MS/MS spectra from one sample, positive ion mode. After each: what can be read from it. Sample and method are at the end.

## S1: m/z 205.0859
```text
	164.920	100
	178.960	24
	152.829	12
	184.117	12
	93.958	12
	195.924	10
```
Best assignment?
Tentative composition C12H13O3+. A better scan would help confirm this. Elutes at 225 s.

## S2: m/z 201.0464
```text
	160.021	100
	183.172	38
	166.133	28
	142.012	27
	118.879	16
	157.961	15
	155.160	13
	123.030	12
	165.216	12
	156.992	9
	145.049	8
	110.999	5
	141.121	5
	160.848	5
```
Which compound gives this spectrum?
Composition C13H10Cl+; not identified further. A better scan would help confirm this. Some main peaks are unassigned, so the spectrum may be mixed. Elutes at 191 s.

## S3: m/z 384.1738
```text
	253.032	100 <C15H9O2S+>
	254.035	57
	279.099	4
	280.030	3
```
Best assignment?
[M+H]+ of C21H25N3O2S, probably Quetiapine, OCCOCCN1CCN(C2=Nc3ccccc3Sc3ccccc32)CC1. Class: Benzothiazepines. A better scan would help confirm this. Elutes at 229 s.
Structure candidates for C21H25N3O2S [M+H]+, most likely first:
Quetiapine, OCCOCCN1CCN(C2=Nc3ccccc3Sc3ccccc32)CC1 (0.80)
something else (0.20)

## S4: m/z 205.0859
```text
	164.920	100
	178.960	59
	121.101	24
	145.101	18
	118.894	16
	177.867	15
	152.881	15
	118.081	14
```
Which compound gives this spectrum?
Reads as inorganic or metal-containing ion. A better scan would help confirm this. Elutes at 300 s.

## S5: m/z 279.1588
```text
	149.023	100 <C8H5O3+>
	220.971	8
	262.181	4
	95.084	3
```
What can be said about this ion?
Likely formula C16H22O4 ([M+H]+, ion C16H23O4+). Class: Benzene and substituted derivatives. Elutes at 249 s.
Structure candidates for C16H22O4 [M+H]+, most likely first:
Dibutyl phthalate, CCCCOC(=O)c1ccccc1C(=O)OCCCC (0.30)
Diisobutyl phthalate, CC(C)COC(=O)c1ccccc1C(=O)OCC(C)C (0.11)
MEHP, CCCCC(CC)COC(=O)c1ccccc1C(=O)O (0.08)
Octyl hydrogen phthalate, CCCCCCCCOC(=O)c1ccccc1C(=O)O (0.05)
something else (0.46)

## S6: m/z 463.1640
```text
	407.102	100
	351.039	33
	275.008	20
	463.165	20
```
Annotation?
Precursor loses C4H8 to 407.102. Candidate ion formulas, none certain: C20H33O8P2+ 0.42. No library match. Elutes at 265 s.

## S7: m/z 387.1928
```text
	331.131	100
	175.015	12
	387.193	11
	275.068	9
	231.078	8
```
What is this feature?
Precursor loses C4H8 to 331.131. Candidate ion formulas, none certain: C19H32O6P+ 0.50. The first would be C19H31O6P as [M+H]+. Assuming C19H32O6P+: assigned ions: 331.131 C15H24O6P+, 275.068 C11H16O6P+, 231.078 C10H16O4P+, 175.015 C6H8O4P+. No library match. Elutes at 275 s.

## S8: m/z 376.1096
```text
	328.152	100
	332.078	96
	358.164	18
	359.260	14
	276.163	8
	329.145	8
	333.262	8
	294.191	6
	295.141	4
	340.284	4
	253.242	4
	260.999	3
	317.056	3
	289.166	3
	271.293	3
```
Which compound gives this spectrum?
Tentative composition C19H19N3NaO2S+. Another ion of the same compound would help confirm this. Some main peaks are unassigned, so the spectrum may be mixed. Elutes at 171 s.

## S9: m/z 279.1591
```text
	149.023	100 <C8H5O3+>
	220.972	5
	95.085	4
	109.101	4
	262.180	4
```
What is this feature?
Likely formula C16H22O4 ([M+H]+, ion C16H23O4+). Class: Benzene and substituted derivatives. A better scan would help confirm this. Elutes at 183 s.
Structure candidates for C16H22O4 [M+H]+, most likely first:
Dibutyl phthalate, CCCCOC(=O)c1ccccc1C(=O)OCCCC (0.25)
Diisobutyl phthalate, CC(C)COC(=O)c1ccccc1C(=O)OCC(C)C (0.05)
Octyl hydrogen phthalate, CCCCCCCCOC(=O)c1ccccc1C(=O)O (0.05)
something else (0.65)

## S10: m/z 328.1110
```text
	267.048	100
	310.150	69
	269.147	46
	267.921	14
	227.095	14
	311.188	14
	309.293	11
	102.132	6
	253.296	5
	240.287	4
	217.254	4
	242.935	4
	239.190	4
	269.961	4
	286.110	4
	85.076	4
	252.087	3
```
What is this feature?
Tentative composition C17H18N3O2S+. Some main peaks are unassigned, so the spectrum may be mixed. Elutes at 195 s.

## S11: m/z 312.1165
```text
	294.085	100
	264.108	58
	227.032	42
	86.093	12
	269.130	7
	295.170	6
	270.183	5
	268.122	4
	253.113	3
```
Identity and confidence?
Tentative composition C17H18N3OS+. Another ion of the same compound would help confirm this. Elutes at 203 s.

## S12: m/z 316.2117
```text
	316.212	100 <C16H30NO5+ precursor>
	216.123	40 <C10H18NO4+>
	176.092	13 <C7H14NO4+>
	159.065	3 <C7H11O4+>
	102.091	2 <C5H12NO+>
	260.150	2 <C12H22NO5+ loss of C4H8>
	123.117	1
```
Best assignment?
[M+H]+ of C16H29NO5; best candidate, uncertain: COC(=O)CCC(=O)OCCN1C(C)(C)CC(O)CC1(C)C. Elutes at 188 s.
Structure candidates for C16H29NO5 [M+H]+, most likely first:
COC(=O)CCC(=O)OCCN1C(C)(C)CC(O)CC1(C)C (0.64)
C=C(CC(=O)OC)OOCCN1C(C)(C)CC(O)CC1(C)C (0.06)
COC(=O)CCC(=O)OCCN1C(C)(C)CCC(O)C1(C)C (0.03)
something else (0.27)

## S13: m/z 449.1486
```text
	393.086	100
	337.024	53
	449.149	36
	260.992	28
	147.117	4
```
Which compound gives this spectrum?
Precursor loses C4H8 to 393.086. Candidate ion formulas, none certain: C19H31O8P2+ 0.34. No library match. Elutes at 306 s.

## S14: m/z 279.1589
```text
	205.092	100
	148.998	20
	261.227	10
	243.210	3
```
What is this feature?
Tentative composition C16H23O4+. A better scan would help confirm this. Some main peaks are unassigned, so the spectrum may be mixed. Elutes at 293 s.

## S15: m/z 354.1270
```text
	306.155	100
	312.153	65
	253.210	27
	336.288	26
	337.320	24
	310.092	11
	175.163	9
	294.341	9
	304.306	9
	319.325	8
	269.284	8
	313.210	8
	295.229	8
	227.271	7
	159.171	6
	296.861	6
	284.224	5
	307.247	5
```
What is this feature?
Composition C19H20N3O2S+; not identified further. A better scan would help confirm this. Some main peaks are unassigned, so the spectrum may be mixed. Elutes at 187 s.

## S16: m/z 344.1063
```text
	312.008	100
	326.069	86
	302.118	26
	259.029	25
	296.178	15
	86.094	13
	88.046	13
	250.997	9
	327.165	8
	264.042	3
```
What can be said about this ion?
Tentative composition C17H18N3O3S+. Another ion of the same compound would help confirm this. Some main peaks are unassigned, so the spectrum may be mixed. Elutes at 178 s.

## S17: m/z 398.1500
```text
	398.153	100 <C21H24N3O3S+ precursor>
	253.080	68 <C15H13N2S+>
	279.095	9 <C17H15N2S+>
	172.097	5 <C8H14NO3+>
```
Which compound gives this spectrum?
[M+H]+ of C21H23N3O3S, probably O=C(O)COCCN1CCN(C2=Nc3ccccc3Sc3ccccc32)CC1. Class: Benzothiazepines. Elutes at 169 s.
Structure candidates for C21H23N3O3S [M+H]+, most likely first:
O=C(O)COCCN1CCN(C2=Nc3ccccc3Sc3ccccc32)CC1 (0.73)
something else (0.27)

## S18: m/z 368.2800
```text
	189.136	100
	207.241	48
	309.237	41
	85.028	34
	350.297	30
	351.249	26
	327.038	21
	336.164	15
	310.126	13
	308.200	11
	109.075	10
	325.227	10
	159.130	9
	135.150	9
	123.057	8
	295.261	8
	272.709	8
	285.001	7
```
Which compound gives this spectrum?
Tentative composition C21H38NO4+. A better scan would help confirm this. Elutes at 248 s.

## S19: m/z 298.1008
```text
	298.101	100 <C16H16N3OS+ precursor>
	280.090	37 <C16H14N3S+ loss of H2O>
	270.106	16 <C15H16N3S+ loss of CO>
	227.064	10 <C13H11N2S+ loss of C3H5NO>
	210.037	5 <C13H8NS+ loss of C3H8N2O>
	253.080	4 <C15H13N2S+ loss of CH3NO>
```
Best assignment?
Tentative composition C16H16N3OS+. Elutes at 204 s.

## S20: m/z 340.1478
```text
	340.148	100 <C19H22N3OS+ precursor>
	253.080	76 <C15H13N2S+ loss of C4H9NO>
	279.095	11 <C17H15N2S+ loss of C2H7NO>
	114.091	6 <C6H12NO+>
```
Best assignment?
[M+H]+ of C19H21N3OS; best candidate, uncertain: Quetiapine Hydroxy Impurity, OCCN1CCN(C2=Nc3ccccc3Sc3ccccc32)CC1. Class: Benzothiazepines. Elutes at 229 s.
Structure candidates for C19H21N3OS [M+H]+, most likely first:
Quetiapine Hydroxy Impurity, OCCN1CCN(C2=Nc3ccccc3Sc3ccccc32)CC1 (0.69)
[CH2-][S+]1C2=C(C=C=C2)C(N2CCN(CCO)CC2)=Nc2ccccc21 (in silico) (0.03)
something else (0.28)

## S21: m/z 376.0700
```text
	210.037	100
	294.106	97
	156.068	69
	290.129	39
	338.096	38
	150.037	30 <C8H8NS+>
	376.070	25 <C16H14F3N3NaOS+ precursor>
	239.064	18
	202.098	16 <C11H12N3O+>
	157.077	13
	212.032	13
	328.102	13 <C16H14F3N3Na+ loss of OS>
	120.081	13 <C8H10N+>
	296.100	11 <C14H13F3N3O+ loss of C2HNaS>
	265.079	11
	226.033	10 <C13H8NOS+>
	252.071	9 <C10H10F3N3Na+>
	253.080	8
```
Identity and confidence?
[M+Na]+ of C16H14F3N3OS; best candidate, uncertain: Cc1c(OCC(F)(F)F)ccnc1CSc1nc2ccccc2[nH]1. Another ion of the same compound would help confirm this. Elutes at 214 s.

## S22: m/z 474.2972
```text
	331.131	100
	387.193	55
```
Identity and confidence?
Candidate ion formulas, none certain: C24H45NO6P+ 0.66. The first would be C24H44NO6P as [M+H]+. Assuming C24H45NO6P+: peaks explained: 387.193 C19H32O6P+, 331.131 C15H24O6P+. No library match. Elutes at 284 s.

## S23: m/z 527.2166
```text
	227.068	100 <C7H16O6P+>
	401.209	89 <C20H34O6P+>
	127.015	75 <C2H8O4P+>
	245.094	64 <C11H18O4P+>
	189.031	30 <C7H10O4P+>
	241.063	28 <C11H14O4P+>
	197.057	18 <C6H14O5P+>
	179.047	13 <C6H12O4P+>
	101.060	5 <C5H9O2+>
	301.157	3
	527.211	3 <C22H41O10P2+ precursor>
```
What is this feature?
Likely formula C22H40O10P2 ([M+H]+, ion C22H41O10P2+). Elutes at 260 s.
Structure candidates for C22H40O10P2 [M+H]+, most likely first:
COP(=O)(OC)OCC(CO)(CO)COP(=O)(OC)Oc1ccc(C(C)(C)C)cc1C(C)(C)C (in silico) (0.14)
something else (0.86)

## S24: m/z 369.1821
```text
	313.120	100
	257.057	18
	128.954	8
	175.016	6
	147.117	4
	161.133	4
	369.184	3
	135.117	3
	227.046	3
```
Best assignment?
Tentative composition C21H25N2O4+. A better scan would help confirm this. Elutes at 297 s.

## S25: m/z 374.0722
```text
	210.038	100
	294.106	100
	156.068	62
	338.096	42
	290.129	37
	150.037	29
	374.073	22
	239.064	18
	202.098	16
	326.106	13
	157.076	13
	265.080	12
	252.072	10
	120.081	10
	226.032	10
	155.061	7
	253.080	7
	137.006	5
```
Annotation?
Precursor loses HCl to 338.096. Candidate ion formulas, none certain: C18H17ClN3O2S+ 0.55; C16H18FKN3O2S+ 0.44. The first would be C18H16ClN3O2S as [M+H]+. Assuming C18H17ClN3O2S+: peaks explained: 338.096 C18H16N3O2S+, 326.106 C18H17ClN3O+, 294.106 C17H16N3S+, 290.129 C18H16N3O+, 265.080 C16H13N2S+, 253.080 C15H13N2S+, 239.064 C14H11N2S+, 226.032 C13H8NOS+, 210.038 C13H8NS+, 202.098 C11H12N3O+, 157.076 C10H9N2+, 155.061 C10H7N2+, 150.037 C8H8NS+, 137.006 C7H5OS+, 120.081 C8H10N+. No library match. Elutes at 203 s.

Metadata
Organism: Homo sapiens
Mass spectrometer: LTQ Velos ETD
Preparation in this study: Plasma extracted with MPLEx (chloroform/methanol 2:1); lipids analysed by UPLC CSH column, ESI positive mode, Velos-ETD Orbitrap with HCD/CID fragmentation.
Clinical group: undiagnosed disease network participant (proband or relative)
Material: blood plasma
Method: LC-MS/MS lipidomics, positive mode
Data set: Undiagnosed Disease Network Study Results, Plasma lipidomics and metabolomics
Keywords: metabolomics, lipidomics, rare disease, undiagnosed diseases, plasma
